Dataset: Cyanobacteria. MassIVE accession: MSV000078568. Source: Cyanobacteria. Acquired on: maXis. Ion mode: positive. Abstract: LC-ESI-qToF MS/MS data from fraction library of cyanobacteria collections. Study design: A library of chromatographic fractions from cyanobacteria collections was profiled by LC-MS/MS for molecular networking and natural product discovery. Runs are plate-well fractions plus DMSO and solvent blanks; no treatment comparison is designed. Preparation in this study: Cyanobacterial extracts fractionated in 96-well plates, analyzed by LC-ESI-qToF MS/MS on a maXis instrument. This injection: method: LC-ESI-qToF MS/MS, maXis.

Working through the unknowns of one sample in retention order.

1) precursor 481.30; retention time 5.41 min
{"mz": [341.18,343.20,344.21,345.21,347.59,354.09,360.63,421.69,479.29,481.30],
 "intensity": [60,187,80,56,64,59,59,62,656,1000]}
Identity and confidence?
Ion formula probably C27H42N2NaO4+. Another ion of the same compound would help confirm this.

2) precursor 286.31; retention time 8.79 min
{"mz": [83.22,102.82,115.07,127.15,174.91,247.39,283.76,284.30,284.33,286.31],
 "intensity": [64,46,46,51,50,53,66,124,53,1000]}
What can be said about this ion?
Ion formula probably C18H40NO+. A better scan would help confirm this.

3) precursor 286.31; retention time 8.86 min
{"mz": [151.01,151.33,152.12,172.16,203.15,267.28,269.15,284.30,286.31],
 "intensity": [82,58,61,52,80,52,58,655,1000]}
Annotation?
Ion formula probably C18H40NO+. A better scan would help confirm this.

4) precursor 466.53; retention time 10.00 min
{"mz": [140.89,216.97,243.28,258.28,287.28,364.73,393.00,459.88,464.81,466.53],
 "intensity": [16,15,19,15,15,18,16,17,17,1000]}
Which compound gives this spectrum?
Ion formula probably C32H68N+. A better scan would help confirm this.

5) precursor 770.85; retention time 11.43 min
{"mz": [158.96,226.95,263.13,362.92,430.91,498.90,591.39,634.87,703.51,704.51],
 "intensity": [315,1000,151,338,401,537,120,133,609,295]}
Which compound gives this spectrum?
Probably not a sample metabolite as such: salt cluster ion, C11H7O18F6Na10+. A better scan would help confirm this. (p = 0.85)

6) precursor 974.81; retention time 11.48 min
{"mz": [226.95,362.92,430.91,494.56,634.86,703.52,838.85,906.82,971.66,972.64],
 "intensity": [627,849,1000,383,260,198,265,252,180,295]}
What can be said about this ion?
Ion formula probably C63H108NO6+. A better scan would help confirm this.

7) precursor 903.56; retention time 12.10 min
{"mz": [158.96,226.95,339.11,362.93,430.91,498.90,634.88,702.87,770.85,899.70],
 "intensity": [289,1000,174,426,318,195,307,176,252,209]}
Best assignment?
Ion formula probably C55H75N4O7+. A better scan would help confirm this.

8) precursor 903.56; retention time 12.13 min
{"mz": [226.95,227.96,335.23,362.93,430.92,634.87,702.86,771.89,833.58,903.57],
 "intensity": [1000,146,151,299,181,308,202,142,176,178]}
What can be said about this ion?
Ion formula probably C55H75N4O7+. A better scan would help confirm this.

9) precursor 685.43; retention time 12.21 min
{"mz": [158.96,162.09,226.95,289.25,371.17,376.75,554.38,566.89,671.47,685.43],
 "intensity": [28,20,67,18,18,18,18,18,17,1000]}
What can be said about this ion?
Ion formula C42H63NaO4P+; adduct and structure open. Another ion of the same compound would help confirm this.
